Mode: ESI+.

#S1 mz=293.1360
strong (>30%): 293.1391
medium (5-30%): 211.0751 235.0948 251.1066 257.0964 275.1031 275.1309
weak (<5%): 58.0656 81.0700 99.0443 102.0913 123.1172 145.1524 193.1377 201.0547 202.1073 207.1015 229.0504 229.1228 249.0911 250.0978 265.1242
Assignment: Low-mass fragments fit 123.1172 C9H15+, 102.0913 C5H12NO+, 99.0443 C5H7O2+, 81.0700 C6H9+, 58.0656 C3H8N+. tR 142 s.

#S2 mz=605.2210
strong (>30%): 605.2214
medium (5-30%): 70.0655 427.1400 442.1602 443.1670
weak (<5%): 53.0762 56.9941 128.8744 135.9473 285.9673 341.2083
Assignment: Mass differences fit C6H10O5 to 443.1670. Low-mass fragments fit 70.0655 C4H8N+. Possible markers: 70.0655 (proline immonium). tR 143 s.

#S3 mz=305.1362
strong (>30%): 305.1348 [C15H22NaO5+ precursor]
medium (5-30%): 137.0598 [C8H9O2+] 139.0391 [C7H7O3+] 273.1254
weak (<5%): 57.9003 71.0492 [C4H7O+] 85.0282 [C4H5O2+] 120.9676 123.0436 [C7H7O2+] 147.0435 [C9H7O2+] 179.0699 [C10H11O3+] 221.0810 [C12H13O4+ (loss of C3H9NaO)] 227.1427 255.0093 255.1150 271.1474 287.1246 299.9403
Assignment: Likely formula C15H22O5 ([M+Na]+, ion C15H22NaO5+). Confidence 0.83. tR 145 s.

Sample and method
Organism or sample type: Homo sapiens
Mass spectrometer: Q Exactive
Treatment: bacteriophage therapy with antibiotics
Clinical group: Staphylococcus aureus device infection
Material: saliva swab
Extract: methanol-water (4:1)
Time: day 17
Method: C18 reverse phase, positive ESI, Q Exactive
Title: Bacteriophage
Tags: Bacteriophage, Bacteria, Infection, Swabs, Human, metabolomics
